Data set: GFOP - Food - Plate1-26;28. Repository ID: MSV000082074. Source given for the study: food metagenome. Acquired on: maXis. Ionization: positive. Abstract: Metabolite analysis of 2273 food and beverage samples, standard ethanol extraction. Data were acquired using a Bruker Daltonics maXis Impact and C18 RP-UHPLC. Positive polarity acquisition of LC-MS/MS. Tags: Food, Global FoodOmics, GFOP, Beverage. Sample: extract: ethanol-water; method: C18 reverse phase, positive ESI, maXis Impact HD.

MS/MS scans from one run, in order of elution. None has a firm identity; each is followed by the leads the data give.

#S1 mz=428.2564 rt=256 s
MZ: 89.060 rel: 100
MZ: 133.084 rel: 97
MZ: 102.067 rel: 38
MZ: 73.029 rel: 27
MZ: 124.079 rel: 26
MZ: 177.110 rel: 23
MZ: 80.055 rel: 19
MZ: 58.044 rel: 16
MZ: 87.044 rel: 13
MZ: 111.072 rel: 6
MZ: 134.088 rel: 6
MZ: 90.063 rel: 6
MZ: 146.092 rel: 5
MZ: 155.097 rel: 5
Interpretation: Low-mass fragments fit 146.092 C5H12N3O2+, 89.060 C4H9O2+, 87.044 C4H7O2+, 73.029 C3H5O2+. Often a marker: 89.060 (polyethylene glycol unit); isomers are possible.

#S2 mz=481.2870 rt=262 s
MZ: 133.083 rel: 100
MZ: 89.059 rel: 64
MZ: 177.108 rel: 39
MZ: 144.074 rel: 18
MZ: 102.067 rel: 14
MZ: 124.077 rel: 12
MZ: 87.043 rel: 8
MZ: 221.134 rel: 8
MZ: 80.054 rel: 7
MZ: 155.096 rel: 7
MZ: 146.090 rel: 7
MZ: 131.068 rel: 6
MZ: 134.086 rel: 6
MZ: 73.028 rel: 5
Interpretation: Low-mass fragments fit 124.077 C7H10NO+, 89.059 C4H9O2+, 73.028 C3H5O2+. Often a marker: 89.059 (polyethylene glycol unit); isomers are possible.

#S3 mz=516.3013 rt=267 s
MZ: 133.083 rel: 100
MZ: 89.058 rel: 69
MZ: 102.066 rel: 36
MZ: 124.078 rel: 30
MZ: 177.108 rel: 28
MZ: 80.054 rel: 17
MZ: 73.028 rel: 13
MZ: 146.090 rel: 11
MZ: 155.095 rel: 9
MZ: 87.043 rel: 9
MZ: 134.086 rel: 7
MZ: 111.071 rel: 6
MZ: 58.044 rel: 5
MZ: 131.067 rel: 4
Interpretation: Ion formula probably C26H46NO7S+. This scan alone may not settle the call. Much of the strong signal is not assigned to this ion.
